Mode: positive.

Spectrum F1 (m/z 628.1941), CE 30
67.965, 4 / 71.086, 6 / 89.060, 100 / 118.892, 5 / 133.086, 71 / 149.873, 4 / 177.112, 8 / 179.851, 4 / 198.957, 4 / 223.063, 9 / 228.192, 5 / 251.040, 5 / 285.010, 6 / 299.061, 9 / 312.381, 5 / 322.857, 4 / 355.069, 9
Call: Small ions: 133.086 C6H13O3+, 89.060 C4H9O2+, 71.086 C5H11+. Commonly read as 133.086 (polyethylene glycol unit), 89.060 (polyethylene glycol unit), though other structures fit. The spectrum may be mixed. Retention 3.8 min.

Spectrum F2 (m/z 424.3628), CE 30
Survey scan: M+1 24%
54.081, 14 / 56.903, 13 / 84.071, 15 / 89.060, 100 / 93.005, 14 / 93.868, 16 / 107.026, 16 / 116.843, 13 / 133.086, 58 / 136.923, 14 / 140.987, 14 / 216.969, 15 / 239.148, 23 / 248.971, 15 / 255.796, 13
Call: Tentatively Laureth-5, CCCCCCCCCCCCOCCOCCOCCOCCOCCO or a related isomer (C22H46O6, [M+NH4]+). Retention 3.8 min.
Peaks: 239.148 C10H23O6+ (loss of C12H27N)
Chance of each structure for C22H46O6 [M+NH4]+: 0.57 Laureth-5, CCCCCCCCCCCCOCCOCCOCCOCCOCCO; 0.43 something else

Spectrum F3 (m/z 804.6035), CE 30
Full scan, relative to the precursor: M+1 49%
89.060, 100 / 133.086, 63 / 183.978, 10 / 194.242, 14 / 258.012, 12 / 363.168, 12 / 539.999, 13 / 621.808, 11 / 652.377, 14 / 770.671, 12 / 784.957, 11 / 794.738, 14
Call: Small ions: 133.086 C6H13O3+, 89.060 C4H9O2+. Commonly read as 133.086 (polyethylene glycol unit), 89.060 (polyethylene glycol unit), though other structures fit. Retention 3.8 min.

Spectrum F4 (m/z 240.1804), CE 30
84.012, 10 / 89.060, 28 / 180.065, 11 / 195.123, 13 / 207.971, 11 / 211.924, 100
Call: Unassigned. The spectrum may be mixed. Retention 3.8 min.

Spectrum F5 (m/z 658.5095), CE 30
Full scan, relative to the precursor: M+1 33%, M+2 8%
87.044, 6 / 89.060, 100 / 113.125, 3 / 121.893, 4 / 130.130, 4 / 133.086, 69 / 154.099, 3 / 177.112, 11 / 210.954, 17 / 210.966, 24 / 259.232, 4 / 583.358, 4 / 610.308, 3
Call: C33H72NO11+; most likely C33H68O11 as [M+NH4]+. No structure assigned. Class: Organooxygen compounds. Retention 3.9 min.
Peaks: 87.044 C4H7O2+; 89.060 C4H9O2+; 133.086 C6H13O3+; 177.112 C8H17O4+
Chance of each structure for C33H68O11 [M+NH4]+: 0.15 C13-Alcohol-10-ethoxylate, CCCCCCCCCCCCCOCCOCCOCCOCCOCCOCCOCCOCCOCCOCCO; 0.15 CCCCCCCCCCCC(C)OCCOCCOCCOCCOCCOCCOCCOCCOCCOCCO; 0.05 CC(C)CCCCCCCCCCOCCOCCOCCOCCOCCOCCOCCOCCOCCOCCO; 0.65 something else

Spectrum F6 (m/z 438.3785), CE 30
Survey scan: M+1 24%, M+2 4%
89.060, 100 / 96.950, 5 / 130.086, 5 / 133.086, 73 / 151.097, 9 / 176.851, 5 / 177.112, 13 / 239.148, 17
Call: C23H52NO6+; most likely C23H48O6 as [M+NH4]+. No structure assigned. Class: Organooxygen compounds. Retention 3.9 min.
Peaks: 151.097 C6H15O4+; 239.148 C10H23O6+ (loss of C13H29N)
Chance of each structure for C23H48O6 [M+NH4]+: 0.13 2-[2-[2-[2-(2-tridecoxyethoxy)ethoxy]ethoxy]ethoxy]ethanol, CCCCCCCCCCCCCOCCOCCOCCOCCOCCO; 0.08 CCCCCCCCCCCC(C)OCCOCCOCCOCCOCCO (in silico); 0.03 CCCCCCCC(CCCCC)OCCOCCOCCOCCOCCO; 0.76 something else

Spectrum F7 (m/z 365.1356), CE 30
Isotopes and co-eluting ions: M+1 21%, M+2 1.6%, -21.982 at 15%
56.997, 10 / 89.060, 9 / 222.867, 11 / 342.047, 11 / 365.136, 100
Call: Composition C20H22NaO5+; not identified further. Another ion of the same compound would help confirm this. Retention 3.9 min.

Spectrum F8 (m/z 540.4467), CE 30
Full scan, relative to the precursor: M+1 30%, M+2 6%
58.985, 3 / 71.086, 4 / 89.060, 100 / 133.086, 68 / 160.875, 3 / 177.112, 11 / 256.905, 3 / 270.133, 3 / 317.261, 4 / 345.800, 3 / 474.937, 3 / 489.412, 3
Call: Tentatively CCCCCCCCCCCCCCOCCOCCOCCOCCOCCOCCOCCO or a related isomer (C28H58O8, [M+NH4]+). Class: Organooxygen compounds. Retention 3.9 min.
Chance of each structure for C28H58O8 [M+NH4]+: 0.35 CCCCCCCCCCCCCCOCCOCCOCCOCCOCCOCCOCCO; 0.65 something else

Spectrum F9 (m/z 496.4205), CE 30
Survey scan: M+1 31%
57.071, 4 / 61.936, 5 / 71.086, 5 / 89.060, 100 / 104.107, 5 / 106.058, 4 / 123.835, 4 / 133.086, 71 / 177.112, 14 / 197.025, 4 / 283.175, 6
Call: Tentatively 3,6,9,12,15,18-Hexaoxadotriacontan-1-ol, CCCCCCCCCCCCCCOCCOCCOCCOCCOCCOCCO or a related isomer (C26H54O7, [M+NH4]+). Class: Organooxygen compounds. Retention 3.9 min.
Peaks: 57.071 C4H9+; 71.086 C5H11+; 283.175 C12H27O7+
Chance of each structure for C26H54O7 [M+NH4]+: 0.46 3,6,9,12,15,18-Hexaoxadotriacontan-1-ol, CCCCCCCCCCCCCCOCCOCCOCCOCCOCCOCCO; 0.54 something else

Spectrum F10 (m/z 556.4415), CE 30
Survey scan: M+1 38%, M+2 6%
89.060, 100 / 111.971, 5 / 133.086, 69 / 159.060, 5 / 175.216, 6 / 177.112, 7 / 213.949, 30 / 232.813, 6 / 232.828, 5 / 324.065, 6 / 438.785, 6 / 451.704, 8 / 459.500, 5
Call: Tentatively Octaethylene glycol monododecyl ether, CCCCCCCCCCCCOCCOCCOCCOCCOCCOCCOCCOCCO or a related isomer (C28H58O9, [M+NH4]+). Class: Organooxygen compounds. A better scan would help confirm this. Retention 3.9 min.
Peaks: 89.060 C4H9O2+; 133.086 C6H13O3+; 177.112 C8H17O4+
Chance of each structure for C28H58O9 [M+NH4]+: 0.66 Octaethylene glycol monododecyl ether, CCCCCCCCCCCCOCCOCCOCCOCCOCCOCCOCCOCCO; 0.34 something else

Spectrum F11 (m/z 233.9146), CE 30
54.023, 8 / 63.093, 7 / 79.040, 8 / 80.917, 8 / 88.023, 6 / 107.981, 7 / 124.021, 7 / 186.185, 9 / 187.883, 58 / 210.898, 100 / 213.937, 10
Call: Reads as inorganic or metal-containing ion. A better scan would help confirm this. The spectrum may be mixed. Retention 3.9 min.

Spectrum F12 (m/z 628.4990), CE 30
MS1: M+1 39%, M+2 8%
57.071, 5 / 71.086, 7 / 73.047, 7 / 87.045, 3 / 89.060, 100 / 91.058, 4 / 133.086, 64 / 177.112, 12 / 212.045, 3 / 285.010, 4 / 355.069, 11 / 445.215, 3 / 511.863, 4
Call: Tentatively CCCCCCCCCCCCCCOCCOCCOCCOCCOCCOCCOCCOCCOCCO or a related isomer (C32H66O10, [M+NH4]+). Class: Organooxygen compounds. Retention 3.9 min.
Peaks: 57.071 C4H9+; 71.086 C5H11+; 89.060 C4H9O2+; 133.086 C6H13O3+; 177.112 C8H17O4+
Chance of each structure for C32H66O10 [M+NH4]+: 0.38 CCCCCCCCCCCCCCOCCOCCOCCOCCOCCOCCOCCOCCOCCO; 0.62 something else

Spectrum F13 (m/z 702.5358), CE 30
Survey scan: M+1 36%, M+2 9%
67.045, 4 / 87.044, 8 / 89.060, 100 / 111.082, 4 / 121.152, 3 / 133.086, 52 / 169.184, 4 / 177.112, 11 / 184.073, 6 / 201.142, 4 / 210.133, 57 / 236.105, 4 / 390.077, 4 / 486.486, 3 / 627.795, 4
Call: Best ion formula, uncertain: C35H76NO12+. Class: Organooxygen compounds. Retention 3.9 min.
Peaks: 87.044 C4H7O2+; 89.060 C4H9O2+; 133.086 C6H13O3+; 177.112 C8H17O4+; 210.133 C8H20NO5+

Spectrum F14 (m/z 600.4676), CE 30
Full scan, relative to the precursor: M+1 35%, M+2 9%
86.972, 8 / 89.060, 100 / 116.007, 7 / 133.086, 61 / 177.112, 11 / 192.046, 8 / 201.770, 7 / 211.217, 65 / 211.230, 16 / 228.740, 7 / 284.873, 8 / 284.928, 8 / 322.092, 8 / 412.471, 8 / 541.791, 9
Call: Tentatively Polidocanol, CCCCCCCCCCCCOCCOCCOCCOCCOCCOCCOCCOCCOCCO or a related isomer (C30H62O10, [M+NH4]+). Class: Organooxygen compounds. Retention 3.9 min.
Peaks: 89.060 C4H9O2+; 133.086 C6H13O3+; 177.112 C8H17O4+
Chance of each structure for C30H62O10 [M+NH4]+: 0.54 Polidocanol, CCCCCCCCCCCCOCCOCCOCCOCCOCCOCCOCCOCCOCCO; 0.46 something else

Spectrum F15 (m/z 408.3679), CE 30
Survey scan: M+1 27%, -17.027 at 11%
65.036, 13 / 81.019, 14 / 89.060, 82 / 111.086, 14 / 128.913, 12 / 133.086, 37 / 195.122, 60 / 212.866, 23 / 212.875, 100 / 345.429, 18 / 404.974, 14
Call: Best ion formula, uncertain: C22H50NO5+. A better scan would help confirm this. Much of the strong signal is not assigned to this ion. Retention 3.9 min.

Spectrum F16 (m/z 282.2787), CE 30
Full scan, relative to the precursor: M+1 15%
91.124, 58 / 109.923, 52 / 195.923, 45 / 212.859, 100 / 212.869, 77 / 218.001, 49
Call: Best ion formula, uncertain: C18H36NO+. May be an in-source fragment. Much of the strong signal is not assigned to this ion. Retention 3.9 min.

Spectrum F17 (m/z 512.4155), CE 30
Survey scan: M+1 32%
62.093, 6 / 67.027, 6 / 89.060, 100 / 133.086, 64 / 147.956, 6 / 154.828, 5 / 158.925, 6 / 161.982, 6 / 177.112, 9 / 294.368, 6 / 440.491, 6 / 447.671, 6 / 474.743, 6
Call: C26H58NO8+; most likely C26H54O8 as [M+NH4]+. No structure assigned. Class: Organooxygen compounds. A better scan would help confirm this. Retention 3.9 min.
Peaks: 89.060 C4H9O2+; 133.086 C6H13O3+; 177.112 C8H17O4+
Chance of each structure for C26H54O8 [M+NH4]+: 0.29 Dodecylheptaglycol, CCCCCCCCCCCCOCCOCCOCCOCCOCCOCCOCCO; 0.05 CCCCCCCCCCC(C)OCCOCCOCCOCCOCCOCCOCCO (in silico); 0.66 something else

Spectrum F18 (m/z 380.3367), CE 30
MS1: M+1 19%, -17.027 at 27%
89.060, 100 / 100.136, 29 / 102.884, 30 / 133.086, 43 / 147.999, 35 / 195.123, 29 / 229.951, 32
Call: [M+NH4]+ of C20H42O5; probably 3,6,9,12-Tetraoxatetracosan-1-ol, CCCCCCCCCCCCOCCOCCOCCOCCO or a near isomer. Retention 3.9 min.
Peaks: 195.123 C8H19O5+ (loss of C12H27N)
Chance of each structure for C20H42O5 [M+NH4]+: 0.71 3,6,9,12-Tetraoxatetracosan-1-ol, CCCCCCCCCCCCOCCOCCOCCOCCO; 0.29 something else

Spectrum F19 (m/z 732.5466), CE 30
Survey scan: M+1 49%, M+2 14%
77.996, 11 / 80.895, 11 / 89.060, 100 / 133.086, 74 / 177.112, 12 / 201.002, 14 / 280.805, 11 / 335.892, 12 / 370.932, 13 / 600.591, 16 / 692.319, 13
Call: C36H78NO13+; most likely C36H74O13 as [M+NH4]+. No structure assigned. Retention 3.9 min.
Peaks: 89.060 C4H9O2+; 133.086 C6H13O3+; 177.112 C8H17O4+
Chance of each structure for C36H74O13 [M+NH4]+: 0.43 CCCCCCCCCCCCOCCOCCOCCOCCOCCOCCOCCOCCOCCOCCOCCOCCO; 0.07 CCCCCCCOCCOCCOCCOCCOCCOCCOCCOCCOCCOCCOCCOCCOCCCCC; 0.06 CCCCCCOCCOCCOCCOCCOCCOCCOCCOCCOCCOCCOCCOCCOCCCCCC; 0.44 something else

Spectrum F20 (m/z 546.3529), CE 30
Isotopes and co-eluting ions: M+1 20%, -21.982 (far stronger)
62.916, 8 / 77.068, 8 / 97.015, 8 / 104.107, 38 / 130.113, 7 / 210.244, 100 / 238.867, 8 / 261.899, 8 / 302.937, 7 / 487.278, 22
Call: Best ion formula, uncertain: C26H54NNaO7P+. Much of the strong signal is not assigned to this ion. Retention 3.9 min.

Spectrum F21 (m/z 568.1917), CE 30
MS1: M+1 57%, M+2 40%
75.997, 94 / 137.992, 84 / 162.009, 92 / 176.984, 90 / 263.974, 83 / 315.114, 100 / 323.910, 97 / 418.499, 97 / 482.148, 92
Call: Reads as siloxane background ion. A better scan would help confirm this. Retention 3.9 min.

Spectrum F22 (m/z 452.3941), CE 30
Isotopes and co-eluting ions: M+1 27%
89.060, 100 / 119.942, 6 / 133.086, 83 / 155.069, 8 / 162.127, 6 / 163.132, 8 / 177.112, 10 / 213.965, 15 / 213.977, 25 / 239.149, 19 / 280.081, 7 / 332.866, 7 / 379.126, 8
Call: Tentatively CCCCCCCCCCCCCCOCCOCCOCCOCCOCCO or a related isomer (C24H50O6, [M+NH4]+). Class: Organooxygen compounds. Retention 3.9 min.
Peaks: 162.127 C11H16N+; 163.132 C8H19O3+; 239.149 C10H23O6+
Chance of each structure for C24H50O6 [M+NH4]+: 0.32 CCCCCCCCCCCCCCOCCOCCOCCOCCOCCO; 0.68 something else

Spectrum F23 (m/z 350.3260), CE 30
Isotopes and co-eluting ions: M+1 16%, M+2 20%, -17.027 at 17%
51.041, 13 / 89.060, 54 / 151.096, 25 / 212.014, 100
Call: Best ion formula, uncertain: C19H44NO4+. Much of the strong signal is not assigned to this ion. Retention 3.9 min.

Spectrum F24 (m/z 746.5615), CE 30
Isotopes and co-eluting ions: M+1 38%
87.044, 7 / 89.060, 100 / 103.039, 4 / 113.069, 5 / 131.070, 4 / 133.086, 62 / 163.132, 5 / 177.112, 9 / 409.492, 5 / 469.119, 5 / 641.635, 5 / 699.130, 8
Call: Tentatively CCCCCCCCCCCCCOCCOCCOCCOCCOCCOCCOCCOCCOCCOCCOCCOCCO or a related isomer (C37H76O13, [M+NH4]+). Class: Organooxygen compounds. Retention 3.9 min.
Peaks: 87.044 C4H7O2+; 89.060 C4H9O2+; 103.039 C4H7O3+; 131.070 C6H11O3+; 133.086 C6H13O3+; 163.132 C8H19O3+; 177.112 C8H17O4+
Chance of each structure for C37H76O13 [M+NH4]+: 0.40 CCCCCCCCCCCCCOCCOCCOCCOCCOCCOCCOCCOCCOCCOCCOCCOCCO; 0.04 CC(C)CCCCCCCCCCOCCOCCOCCOCCOCCOCCOCCOCCOCCOCCOCCOCCO; 0.56 something else

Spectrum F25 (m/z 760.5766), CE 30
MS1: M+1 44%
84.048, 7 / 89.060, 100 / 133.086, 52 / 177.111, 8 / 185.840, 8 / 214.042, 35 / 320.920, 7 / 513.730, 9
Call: Tentatively CCCCCCCCCCCCCCOCCOCCOCCOCCOCCOCCOCCOCCOCCOCCOCCOCCO or a related isomer (C38H78O13, [M+NH4]+). Class: Organooxygen compounds. Retention 3.9 min.
Peaks: 89.060 C4H9O2+; 133.086 C6H13O3+
Chance of each structure for C38H78O13 [M+NH4]+: 0.26 CCCCCCCCCCCCCCOCCOCCOCCOCCOCCOCCOCCOCCOCCOCCOCCOCCO; 0.07 CCCCCCCCCCCCOCCOCCOCCOCCOCCOCCOCCOCCOCCOCCOCCOCCOCC; 0.67 something else

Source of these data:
MS platform: Thermo Q Exactive HF-X Orbitrap
Preparation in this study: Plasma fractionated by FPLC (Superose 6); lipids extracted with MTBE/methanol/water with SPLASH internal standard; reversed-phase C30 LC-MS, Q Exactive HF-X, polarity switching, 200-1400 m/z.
Run type: pooled QC
Method: reversed phase C30, polarity switching
This injection: sec fraction: QC Pool; sample source: Plasma VLDL Fraction; chromatography: Reversed phase; Thermo Accucore C30 (150 x 2.1 mm, 2.6 µm)
Project: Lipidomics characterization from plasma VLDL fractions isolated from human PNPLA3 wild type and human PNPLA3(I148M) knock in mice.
